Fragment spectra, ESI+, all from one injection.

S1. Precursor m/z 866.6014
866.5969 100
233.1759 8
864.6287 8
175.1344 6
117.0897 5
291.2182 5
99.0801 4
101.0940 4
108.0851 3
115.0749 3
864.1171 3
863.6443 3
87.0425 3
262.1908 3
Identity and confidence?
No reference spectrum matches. No confident formula. Small ions: 99.0801 C6H11O+. RT 8.5 min.

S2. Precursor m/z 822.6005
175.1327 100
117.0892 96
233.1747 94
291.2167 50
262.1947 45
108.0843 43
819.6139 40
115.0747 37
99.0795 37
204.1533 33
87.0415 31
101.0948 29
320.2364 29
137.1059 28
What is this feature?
Ion formula probably C47H85NO8P+. A better scan would help confirm this. RT 8.6 min.

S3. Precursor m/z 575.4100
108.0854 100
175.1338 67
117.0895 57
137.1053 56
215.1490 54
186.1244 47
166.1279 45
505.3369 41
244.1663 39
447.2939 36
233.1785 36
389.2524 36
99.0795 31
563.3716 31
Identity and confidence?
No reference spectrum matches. No confident formula. RT 8.8 min.

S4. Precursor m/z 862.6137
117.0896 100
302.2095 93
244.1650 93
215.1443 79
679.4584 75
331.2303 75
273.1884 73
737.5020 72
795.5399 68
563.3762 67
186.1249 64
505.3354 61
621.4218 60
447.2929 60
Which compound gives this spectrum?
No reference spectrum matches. No confident formula. RT 8.8 min.

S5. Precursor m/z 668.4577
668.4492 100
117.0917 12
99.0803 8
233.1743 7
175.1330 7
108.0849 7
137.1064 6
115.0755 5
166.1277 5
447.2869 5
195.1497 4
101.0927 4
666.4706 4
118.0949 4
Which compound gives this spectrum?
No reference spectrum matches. No confident formula. Small ions: 137.1064 C8H13N2+, 115.0755 C6H11O2+, 99.0803 C6H11O+. RT 8.8 min.

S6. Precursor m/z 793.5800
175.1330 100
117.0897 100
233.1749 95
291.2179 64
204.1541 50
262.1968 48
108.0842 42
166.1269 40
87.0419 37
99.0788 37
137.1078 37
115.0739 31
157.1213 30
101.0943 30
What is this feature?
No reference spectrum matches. No confident formula. Small ions: 137.1078 C8H13N2+. RT 8.4 min.

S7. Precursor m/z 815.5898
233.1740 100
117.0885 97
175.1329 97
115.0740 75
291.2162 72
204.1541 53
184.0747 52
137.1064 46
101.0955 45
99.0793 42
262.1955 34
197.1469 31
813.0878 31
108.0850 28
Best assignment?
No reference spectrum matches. No confident formula. Small ions: 137.1064 C8H13N2+. RT 8.4 min.

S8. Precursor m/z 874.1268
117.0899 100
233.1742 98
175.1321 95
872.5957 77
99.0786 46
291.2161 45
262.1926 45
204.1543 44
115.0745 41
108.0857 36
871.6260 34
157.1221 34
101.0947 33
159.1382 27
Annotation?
[M+Na]+ of C25H40N7O18P3S; a weak lead is Acetoacetyl-CoA, CC(=O)CC(=O)SCCNC(=O)CCNC(=O)C(O)C(C)(C)COP(=O)(O)OP(=O)(O)OCC1OC(n2cnc3c(N)ncnc32)C(O)C1OP(=O)(O)O or something close to it. A better scan would help confirm this. Estimated probability 0.52. RT 8.8 min.
Ranked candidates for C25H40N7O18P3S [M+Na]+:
- Acetoacetyl-CoA, CC(=O)CC(=O)SCCNC(=O)CCNC(=O)C(O)C(C)(C)COP(=O)(O)OP(=O)(O)OCC1OC(n2cnc3c(N)ncnc32)C(O)C1OP(=O)(O)O: 27%
- other: 73%
Assigned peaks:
- 115.0745 C6H11O2+
- 157.1221 C9H17O2+
- 159.1382 C9H19O2+
- 175.1321 C9H19O3+

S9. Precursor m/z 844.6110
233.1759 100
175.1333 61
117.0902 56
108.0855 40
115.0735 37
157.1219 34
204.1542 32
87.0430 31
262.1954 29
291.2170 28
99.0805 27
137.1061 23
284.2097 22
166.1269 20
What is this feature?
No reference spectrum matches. No confident formula. Small ions: 157.1219 C9H17O2+, 99.0805 C6H11O+. RT 8.6 min.

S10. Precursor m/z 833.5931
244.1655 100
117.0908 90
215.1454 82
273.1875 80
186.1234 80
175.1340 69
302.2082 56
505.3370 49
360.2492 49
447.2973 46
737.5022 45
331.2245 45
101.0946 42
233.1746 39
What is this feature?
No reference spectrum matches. No confident formula. Small ions: 117.0908 C6H13O2+. RT 8.6 min.

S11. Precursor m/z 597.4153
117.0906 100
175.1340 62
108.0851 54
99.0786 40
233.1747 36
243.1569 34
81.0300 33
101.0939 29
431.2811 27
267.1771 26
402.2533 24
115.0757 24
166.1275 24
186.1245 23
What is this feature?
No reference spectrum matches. No confident formula. Small ions: 115.0757 C6H11O2+. RT 8.7 min.

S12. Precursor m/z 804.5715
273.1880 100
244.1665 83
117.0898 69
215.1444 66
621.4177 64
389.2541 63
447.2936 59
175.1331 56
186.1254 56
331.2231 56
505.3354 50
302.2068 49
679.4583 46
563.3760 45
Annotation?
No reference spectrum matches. No confident formula. RT 8.4 min.

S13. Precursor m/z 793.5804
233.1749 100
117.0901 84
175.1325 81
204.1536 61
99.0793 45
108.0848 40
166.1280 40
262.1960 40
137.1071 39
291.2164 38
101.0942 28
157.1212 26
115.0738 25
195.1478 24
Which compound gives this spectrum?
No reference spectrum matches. No confident formula. Small ions: 137.1071 C8H13N2+. RT 8.5 min.

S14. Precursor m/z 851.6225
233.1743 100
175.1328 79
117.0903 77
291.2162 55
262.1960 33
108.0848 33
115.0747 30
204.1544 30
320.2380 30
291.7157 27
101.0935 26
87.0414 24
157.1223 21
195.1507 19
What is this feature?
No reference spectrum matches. No confident formula. Small ions: 157.1223 C9H17O2+. RT 8.8 min.

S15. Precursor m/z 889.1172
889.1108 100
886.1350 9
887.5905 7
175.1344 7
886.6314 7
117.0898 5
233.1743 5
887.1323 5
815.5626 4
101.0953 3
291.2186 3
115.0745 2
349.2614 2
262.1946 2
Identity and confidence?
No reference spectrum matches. No confident formula. RT 8.5 min.

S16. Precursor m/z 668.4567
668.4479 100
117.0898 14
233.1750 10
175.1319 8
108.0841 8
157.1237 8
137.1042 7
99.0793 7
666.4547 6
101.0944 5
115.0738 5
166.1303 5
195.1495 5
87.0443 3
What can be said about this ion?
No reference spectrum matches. No confident formula. Small ions: 87.0443 C4H7O2+. RT 8.8 min.

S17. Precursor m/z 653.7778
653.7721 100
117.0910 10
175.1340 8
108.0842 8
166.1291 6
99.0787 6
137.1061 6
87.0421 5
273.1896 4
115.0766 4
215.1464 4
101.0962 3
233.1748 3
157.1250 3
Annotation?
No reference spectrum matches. No confident formula. Small ions: 117.0910 C6H13O2+, 101.0962 C6H13O+. RT 8.8 min.

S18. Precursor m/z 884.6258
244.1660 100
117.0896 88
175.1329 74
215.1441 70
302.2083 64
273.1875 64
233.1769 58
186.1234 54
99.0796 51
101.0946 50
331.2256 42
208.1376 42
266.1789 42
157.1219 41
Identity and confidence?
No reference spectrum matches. No confident formula. Small ions: 157.1219 C9H17O2+. RT 8.8 min.

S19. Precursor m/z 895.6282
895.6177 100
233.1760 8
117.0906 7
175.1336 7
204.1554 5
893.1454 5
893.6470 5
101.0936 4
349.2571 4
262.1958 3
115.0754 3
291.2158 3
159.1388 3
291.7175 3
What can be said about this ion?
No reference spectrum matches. No confident formula. Small ions: 117.0906 C6H13O2+, 115.0754 C6H11O2+. RT 8.7 min.

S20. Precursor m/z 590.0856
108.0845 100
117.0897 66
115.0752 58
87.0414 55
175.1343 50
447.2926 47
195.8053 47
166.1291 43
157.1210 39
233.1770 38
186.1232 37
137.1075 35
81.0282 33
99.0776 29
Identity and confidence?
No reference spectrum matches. No confident formula. Small ions: 137.1075 C8H13N2+, 115.0752 C6H11O2+. RT 8.7 min.

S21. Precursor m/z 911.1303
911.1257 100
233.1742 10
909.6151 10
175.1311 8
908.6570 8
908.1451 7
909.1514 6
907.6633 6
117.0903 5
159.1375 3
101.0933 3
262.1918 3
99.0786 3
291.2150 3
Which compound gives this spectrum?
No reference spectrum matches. No confident formula. Small ions: 159.1375 C9H19O2+. RT 8.5 min.

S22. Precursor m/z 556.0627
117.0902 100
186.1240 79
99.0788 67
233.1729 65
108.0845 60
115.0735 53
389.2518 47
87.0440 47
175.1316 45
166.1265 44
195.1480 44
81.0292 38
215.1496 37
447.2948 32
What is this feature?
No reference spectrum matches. No confident formula. Small ions: 87.0440 C4H7O2+. RT 8.6 min.

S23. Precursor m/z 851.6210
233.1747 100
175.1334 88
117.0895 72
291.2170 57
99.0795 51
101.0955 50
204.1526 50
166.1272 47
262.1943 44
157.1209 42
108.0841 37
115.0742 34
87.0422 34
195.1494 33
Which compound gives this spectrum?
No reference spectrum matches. No confident formula. RT 8.8 min.

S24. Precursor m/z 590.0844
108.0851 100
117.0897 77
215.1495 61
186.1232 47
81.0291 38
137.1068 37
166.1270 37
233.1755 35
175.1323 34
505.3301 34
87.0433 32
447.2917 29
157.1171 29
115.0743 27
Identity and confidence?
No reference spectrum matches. No confident formula. Small ions: 137.1068 C8H13N2+, 87.0433 C4H7O2+. RT 8.8 min.

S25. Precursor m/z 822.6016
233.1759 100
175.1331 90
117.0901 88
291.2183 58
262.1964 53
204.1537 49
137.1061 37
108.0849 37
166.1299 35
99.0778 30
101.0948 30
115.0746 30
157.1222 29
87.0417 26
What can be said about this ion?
Ion formula probably C47H85NO8P+. A better scan would help confirm this. RT 8.6 min.

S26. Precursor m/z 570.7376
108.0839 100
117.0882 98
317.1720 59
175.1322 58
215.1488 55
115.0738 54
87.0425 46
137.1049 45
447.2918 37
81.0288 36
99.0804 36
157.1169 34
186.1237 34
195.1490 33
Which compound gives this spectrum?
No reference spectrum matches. No confident formula. Small ions: 99.0804 C6H11O+. RT 8.6 min.

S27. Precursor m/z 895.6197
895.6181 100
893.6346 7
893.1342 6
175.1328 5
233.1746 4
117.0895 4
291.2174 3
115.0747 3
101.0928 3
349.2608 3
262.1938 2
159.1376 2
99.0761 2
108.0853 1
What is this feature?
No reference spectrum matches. No confident formula. Small ions: 159.1376 C9H19O2+. RT 8.7 min.

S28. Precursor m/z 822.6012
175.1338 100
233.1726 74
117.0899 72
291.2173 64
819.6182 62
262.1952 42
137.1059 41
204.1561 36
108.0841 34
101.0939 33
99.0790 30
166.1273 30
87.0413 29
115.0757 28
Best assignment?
Ion formula probably C47H85NO8P+. A better scan would help confirm this. RT 8.6 min.

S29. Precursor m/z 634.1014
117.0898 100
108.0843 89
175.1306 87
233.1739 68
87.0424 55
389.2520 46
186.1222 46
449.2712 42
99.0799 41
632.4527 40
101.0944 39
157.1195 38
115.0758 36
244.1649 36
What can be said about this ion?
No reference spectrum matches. No confident formula. Small ions: 115.0758 C6H11O2+. RT 8.6 min.
